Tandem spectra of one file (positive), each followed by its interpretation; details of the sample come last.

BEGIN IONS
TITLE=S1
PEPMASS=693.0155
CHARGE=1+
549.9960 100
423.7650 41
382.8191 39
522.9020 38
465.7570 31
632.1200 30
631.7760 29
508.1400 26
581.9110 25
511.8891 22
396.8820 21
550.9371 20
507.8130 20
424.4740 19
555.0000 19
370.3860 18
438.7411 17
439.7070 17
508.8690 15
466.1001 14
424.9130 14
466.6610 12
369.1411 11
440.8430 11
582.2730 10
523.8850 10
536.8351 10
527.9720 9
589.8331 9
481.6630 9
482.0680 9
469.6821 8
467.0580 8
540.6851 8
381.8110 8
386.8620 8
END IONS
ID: Likely inorganic or metal-containing ion. Estimated probability 0.65. tR 41.2 min.

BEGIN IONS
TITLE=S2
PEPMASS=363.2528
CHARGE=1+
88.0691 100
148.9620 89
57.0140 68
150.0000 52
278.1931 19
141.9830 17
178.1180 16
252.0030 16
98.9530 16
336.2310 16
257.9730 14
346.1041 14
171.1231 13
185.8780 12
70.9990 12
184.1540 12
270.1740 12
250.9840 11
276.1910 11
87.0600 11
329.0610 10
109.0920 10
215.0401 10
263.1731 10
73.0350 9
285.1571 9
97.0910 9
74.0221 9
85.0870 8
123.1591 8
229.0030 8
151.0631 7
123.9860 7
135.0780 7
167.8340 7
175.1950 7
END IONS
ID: Best ion formula, uncertain: C22H35O4+. Much of the strong signal is not assigned to this ion. tR 41.2 min.

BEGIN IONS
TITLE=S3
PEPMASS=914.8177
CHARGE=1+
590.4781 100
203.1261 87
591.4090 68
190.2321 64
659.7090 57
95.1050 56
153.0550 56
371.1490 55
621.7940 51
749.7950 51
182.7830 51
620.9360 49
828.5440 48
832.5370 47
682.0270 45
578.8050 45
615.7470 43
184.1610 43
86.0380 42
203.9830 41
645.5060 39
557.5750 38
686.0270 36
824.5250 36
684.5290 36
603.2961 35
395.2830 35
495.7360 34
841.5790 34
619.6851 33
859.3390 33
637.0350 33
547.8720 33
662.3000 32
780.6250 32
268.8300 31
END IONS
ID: Best ion formula, uncertain: C58H108NO6+. tR 41.2 min.

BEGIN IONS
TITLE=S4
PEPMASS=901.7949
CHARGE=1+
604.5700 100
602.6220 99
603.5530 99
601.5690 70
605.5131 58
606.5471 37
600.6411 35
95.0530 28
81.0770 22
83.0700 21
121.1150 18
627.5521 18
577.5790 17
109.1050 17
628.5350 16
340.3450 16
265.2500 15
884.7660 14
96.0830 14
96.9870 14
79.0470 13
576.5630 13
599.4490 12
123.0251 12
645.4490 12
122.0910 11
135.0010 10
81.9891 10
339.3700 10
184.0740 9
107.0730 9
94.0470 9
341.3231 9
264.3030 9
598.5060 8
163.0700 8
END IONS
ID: Best ion formula, uncertain: C56H105N2O6+. Another ion of the same compound would help confirm this. tR 41.2 min.

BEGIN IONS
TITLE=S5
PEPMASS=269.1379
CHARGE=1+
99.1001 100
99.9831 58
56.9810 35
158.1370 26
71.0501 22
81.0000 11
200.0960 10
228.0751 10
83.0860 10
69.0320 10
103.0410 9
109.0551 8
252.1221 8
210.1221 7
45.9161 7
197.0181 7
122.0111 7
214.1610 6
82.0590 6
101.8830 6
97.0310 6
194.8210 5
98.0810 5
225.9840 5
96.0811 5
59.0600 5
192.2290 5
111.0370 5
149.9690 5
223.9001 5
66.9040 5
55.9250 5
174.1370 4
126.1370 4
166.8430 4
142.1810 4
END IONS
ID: No formula scored well. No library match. tR 41.2 min.

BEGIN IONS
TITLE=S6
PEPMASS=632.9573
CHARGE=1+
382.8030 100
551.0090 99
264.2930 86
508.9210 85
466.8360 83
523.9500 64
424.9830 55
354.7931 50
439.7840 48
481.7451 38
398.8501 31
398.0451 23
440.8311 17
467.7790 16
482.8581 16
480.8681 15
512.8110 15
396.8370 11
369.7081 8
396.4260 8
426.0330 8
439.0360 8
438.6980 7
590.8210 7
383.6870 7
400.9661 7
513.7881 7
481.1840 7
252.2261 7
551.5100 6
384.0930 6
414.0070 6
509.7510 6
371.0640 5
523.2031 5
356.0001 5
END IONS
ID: Likely inorganic or metal-containing ion. Estimated probability 0.65. tR 41.2 min.

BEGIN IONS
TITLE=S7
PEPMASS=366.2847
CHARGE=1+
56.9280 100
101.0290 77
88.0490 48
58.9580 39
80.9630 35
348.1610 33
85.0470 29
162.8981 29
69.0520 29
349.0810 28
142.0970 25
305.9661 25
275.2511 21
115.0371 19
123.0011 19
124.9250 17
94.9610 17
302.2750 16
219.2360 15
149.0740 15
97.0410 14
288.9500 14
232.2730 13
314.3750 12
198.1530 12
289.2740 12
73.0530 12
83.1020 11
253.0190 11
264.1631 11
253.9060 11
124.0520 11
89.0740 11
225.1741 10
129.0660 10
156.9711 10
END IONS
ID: No formula scored well. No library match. tR 41.2 min.

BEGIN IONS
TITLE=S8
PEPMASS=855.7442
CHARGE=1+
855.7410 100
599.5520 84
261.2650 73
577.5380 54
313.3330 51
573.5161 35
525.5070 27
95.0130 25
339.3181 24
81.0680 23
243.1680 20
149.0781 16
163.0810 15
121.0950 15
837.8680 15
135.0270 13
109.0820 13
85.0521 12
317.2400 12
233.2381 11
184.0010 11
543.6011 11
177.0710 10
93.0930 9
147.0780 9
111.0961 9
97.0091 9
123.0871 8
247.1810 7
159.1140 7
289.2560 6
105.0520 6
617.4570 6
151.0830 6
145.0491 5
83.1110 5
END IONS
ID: No formula scored well. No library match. tR 41.2 min.

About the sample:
Organism: Homo sapiens
MS platform: Orbitrap Eclipse
Preparation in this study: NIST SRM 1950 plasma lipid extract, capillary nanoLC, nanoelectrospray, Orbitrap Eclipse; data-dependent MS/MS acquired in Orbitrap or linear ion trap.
Method: MS/MS in quadrupole linear ion trap
Material: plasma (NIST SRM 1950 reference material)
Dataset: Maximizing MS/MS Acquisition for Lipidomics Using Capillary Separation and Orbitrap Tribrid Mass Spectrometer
